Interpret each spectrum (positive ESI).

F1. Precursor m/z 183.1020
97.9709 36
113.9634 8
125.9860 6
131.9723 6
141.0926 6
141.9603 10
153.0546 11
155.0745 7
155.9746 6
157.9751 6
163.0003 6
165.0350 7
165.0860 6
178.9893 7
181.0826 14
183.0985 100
Ion formula probably C10H15O3+. This scan alone may not settle the call. RT 84 s.

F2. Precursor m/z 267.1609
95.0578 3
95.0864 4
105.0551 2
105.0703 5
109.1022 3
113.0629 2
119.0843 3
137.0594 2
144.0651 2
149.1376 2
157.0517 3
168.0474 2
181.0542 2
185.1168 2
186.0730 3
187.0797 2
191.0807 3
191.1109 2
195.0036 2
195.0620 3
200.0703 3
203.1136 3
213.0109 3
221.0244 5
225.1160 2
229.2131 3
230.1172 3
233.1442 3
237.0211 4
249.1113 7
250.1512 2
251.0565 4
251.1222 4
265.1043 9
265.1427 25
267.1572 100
Ion formula probably C15H23O4+. This scan alone may not settle the call. RT 166 s.

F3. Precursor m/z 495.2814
128.1100 39
147.0422 19 C9H7O2+
163.0384 22 C9H7O3+
173.1302 100 C13H17+
181.0470 21
199.1292 20
201.1244 53
213.0656 21 C12H9N2O2+
237.1377 43 C16H17N2+
238.1562 22
243.0385 22 C12H7N2O4+
243.1532 20
249.1145 20 C15H13N4+
254.1625 55 C16H20N3+
255.1639 24
297.0999 19
332.1550 30
371.1921 20
375.2237 19
395.2168 89 C20H31N2O6+
401.2284 38 C19H33N2O7+ (loss of C5H6N2)
417.7449 21
419.2395 28
427.8311 20
428.7511 21
433.7368 24
434.2522 37
438.7453 25
442.7517 31
443.4769 25
450.4889 22
469.2411 22
473.4588 23
476.2255 25
484.7047 20
489.1714 30
Ion formula probably C24H39N4O7+. Another ion of the same compound would help confirm this. (p = 0.56). RT 170 s.

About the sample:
Sample origin: Homo sapiens
Acquired on: maXis
This injection: material: skin swab
Project: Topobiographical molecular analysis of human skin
